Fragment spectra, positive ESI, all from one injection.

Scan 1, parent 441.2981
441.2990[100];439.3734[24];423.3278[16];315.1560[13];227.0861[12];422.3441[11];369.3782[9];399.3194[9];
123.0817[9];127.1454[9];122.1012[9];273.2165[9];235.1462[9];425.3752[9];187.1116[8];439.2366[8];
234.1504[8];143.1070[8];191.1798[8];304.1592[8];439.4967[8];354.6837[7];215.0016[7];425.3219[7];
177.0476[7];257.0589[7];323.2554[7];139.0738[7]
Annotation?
Ion formula probably C26H42NaO4+. A better scan would help confirm this. RT = 548 s

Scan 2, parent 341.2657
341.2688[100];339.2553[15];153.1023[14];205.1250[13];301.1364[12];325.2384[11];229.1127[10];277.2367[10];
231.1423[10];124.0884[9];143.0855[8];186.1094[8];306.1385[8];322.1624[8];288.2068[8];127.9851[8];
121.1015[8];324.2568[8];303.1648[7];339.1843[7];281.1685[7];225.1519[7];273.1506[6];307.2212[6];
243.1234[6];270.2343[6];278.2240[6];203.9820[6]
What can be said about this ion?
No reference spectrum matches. No formula scored well. Small ions: 121.1015 C9H13+. RT = 549 s

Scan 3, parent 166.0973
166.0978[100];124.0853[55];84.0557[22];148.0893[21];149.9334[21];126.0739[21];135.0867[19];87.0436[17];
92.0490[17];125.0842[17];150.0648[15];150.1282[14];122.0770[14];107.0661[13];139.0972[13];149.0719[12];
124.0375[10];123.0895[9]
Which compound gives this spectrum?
Ion formula probably C8H12N3O+. RT = 550 s

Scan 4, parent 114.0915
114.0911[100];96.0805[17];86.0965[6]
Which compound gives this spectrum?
Likely formula C6H11NO ([M+H]+, ion C6H12NO+). RT = 550 s.
Annotated peaks: 86.0965 C5H12N+ (CO lost); 96.0805 C6H10N+ (H2O lost); 114.0911 precursor

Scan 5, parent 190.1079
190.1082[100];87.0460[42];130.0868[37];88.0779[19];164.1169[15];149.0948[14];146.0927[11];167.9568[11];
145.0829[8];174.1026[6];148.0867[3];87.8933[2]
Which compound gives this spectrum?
Ion formula probably C8H16NO4+. RT = 551 s

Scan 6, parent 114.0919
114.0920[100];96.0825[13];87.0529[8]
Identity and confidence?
The ion is C6H12NO+. A better scan would help confirm this. RT = 551 s

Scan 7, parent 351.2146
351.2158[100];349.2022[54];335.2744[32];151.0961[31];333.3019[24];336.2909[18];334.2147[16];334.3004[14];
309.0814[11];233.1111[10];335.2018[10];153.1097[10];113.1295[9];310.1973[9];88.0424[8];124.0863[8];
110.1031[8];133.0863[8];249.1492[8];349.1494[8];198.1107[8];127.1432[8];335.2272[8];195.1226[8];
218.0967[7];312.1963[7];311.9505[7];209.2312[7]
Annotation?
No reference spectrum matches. No formula scored well. Small ions: 133.0863 C6H13O3+, 124.0863 C6H10N3+. Commonly read as 133.0863 (polyethylene glycol unit), though other structures fit. RT = 551 s

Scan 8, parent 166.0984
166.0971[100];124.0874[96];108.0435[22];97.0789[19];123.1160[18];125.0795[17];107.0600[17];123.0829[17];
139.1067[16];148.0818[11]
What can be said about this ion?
Ion formula probably C8H12N3O+. A better scan would help confirm this. RT = 553 s.
Annotated peaks: 107.0600 C6H7N2+ (C2H5NO lost); 108.0435 C6H6NO+ (C2H6N2 lost); 124.0874 C6H10N3+ (C2H2O lost); 166.0971 precursor
Structure candidates for C8H11N3O [M+H]+, most likely first: N-(2,5-dimethylpyrimidin-4-yl)acetamide, CC(=O)Nc1nc(C)ncc1C (in silico): 6%; CC(=O)Nc1cnc(C)nc1C (in silico): 3%; CC(=O)Nc1nc(C)cnc1C (in silico): 3%; something else: 88%

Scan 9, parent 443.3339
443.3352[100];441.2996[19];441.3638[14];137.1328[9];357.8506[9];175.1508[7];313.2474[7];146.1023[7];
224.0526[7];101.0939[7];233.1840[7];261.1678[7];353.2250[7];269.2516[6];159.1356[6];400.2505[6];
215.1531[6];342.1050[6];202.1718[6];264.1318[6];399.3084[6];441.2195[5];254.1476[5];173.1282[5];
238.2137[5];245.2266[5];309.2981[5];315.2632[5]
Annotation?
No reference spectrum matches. No formula scored well. Small ions: 137.1328 C10H17+. RT = 554 s

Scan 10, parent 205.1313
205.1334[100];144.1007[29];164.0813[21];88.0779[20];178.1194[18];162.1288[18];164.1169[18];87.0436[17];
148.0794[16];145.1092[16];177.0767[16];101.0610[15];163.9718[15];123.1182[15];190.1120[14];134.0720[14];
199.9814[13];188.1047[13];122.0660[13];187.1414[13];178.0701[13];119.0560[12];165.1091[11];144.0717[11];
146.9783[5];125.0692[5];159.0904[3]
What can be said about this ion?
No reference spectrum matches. No formula scored well. Precursor loses NH3 to 188.1047, HCN to 178.1194, C2H4O2 to 145.1092. RT = 554 s

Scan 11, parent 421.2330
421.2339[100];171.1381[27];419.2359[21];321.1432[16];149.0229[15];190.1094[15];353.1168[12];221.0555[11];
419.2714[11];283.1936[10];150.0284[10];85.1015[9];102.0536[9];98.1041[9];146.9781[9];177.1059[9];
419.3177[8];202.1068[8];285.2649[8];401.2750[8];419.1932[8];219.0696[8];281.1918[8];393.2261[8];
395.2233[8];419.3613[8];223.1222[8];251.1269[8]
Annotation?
Ion formula probably C18H39NaO7P+. A better scan would help confirm this. RT = 556 s

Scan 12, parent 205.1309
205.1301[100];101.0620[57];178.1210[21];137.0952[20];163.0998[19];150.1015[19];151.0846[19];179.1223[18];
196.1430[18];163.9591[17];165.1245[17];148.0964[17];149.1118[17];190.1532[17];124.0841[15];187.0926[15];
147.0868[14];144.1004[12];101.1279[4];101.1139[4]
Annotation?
Ion formula probably C10H18N2NaO+. This spectrum alone may not be enough to confirm it. RT = 557 s

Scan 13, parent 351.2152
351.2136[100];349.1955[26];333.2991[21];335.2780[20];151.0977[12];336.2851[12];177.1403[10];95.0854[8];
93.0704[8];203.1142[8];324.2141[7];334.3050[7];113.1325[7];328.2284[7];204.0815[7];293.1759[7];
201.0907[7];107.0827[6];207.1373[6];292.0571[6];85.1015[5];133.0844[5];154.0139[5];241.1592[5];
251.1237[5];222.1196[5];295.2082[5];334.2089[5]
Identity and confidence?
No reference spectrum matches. No formula scored well. Small ions: 113.1325 C8H17+, 95.0854 C7H11+, 93.0704 C7H9+, 85.1015 C6H13+. RT = 557 s

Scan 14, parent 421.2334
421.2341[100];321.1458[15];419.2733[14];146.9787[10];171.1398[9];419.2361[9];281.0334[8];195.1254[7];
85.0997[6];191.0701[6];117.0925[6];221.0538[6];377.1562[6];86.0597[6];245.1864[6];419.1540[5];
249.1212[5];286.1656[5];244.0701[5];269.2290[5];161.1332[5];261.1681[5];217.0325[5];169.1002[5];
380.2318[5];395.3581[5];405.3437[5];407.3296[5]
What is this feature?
[M+Na]+ of C18H39O7P; best candidate, uncertain: Tri(butoxyethyl)phosphate, CCCCOCCOP(=O)(OCCOCCCC)OCCOCCCC. RT = 558 s

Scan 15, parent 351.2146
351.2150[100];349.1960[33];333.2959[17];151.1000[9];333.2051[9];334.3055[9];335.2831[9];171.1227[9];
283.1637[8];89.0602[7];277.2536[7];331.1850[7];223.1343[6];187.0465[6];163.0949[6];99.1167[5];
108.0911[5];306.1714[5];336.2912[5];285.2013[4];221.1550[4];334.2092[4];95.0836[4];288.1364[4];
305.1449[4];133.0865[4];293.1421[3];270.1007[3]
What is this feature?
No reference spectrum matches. No formula scored well. Precursor loses H2O to 333.2051. Small ions: 133.0865 C6H13O3+, 99.1167 C7H15+, 89.0602 C4H9O2+. Commonly read as 89.0602 (polyethylene glycol unit), though other structures fit. RT = 558 s

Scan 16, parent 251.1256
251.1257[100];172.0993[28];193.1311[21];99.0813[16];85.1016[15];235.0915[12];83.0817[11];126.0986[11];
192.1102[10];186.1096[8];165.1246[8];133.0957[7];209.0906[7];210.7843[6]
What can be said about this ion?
Ion formula probably C12H20NaO4+. A better scan would help confirm this. RT = 558 s

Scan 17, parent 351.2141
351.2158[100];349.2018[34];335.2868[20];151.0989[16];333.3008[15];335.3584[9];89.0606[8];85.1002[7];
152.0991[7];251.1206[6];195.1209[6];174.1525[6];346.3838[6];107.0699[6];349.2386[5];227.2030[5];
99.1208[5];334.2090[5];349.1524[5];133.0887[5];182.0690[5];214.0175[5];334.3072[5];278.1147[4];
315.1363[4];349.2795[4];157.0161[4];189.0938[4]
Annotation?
Ion formula probably C18H32NaO5+. This spectrum alone may not be enough to confirm it. RT = 559 s

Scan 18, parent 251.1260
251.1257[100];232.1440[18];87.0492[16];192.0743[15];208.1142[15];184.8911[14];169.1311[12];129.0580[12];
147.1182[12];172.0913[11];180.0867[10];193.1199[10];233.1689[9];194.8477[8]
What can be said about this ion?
Ion formula probably C12H20NaO4+. A better scan would help confirm this. RT = 560 s

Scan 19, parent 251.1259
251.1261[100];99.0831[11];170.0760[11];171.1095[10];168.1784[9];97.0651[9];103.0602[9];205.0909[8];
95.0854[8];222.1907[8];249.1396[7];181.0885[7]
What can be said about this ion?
Ion formula probably C12H20NaO4+. A better scan would help confirm this. RT = 561 s

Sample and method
Listed for the study as a whole: Homo sapiens, environmental samples
Mass spectrometer: maXis
Preparation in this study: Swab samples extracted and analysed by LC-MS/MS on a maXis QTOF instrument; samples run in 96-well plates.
Material: house wall surface
Dataset: Amazon skin and environmental samples
Tags: Amazon, skin, environment
MassIVE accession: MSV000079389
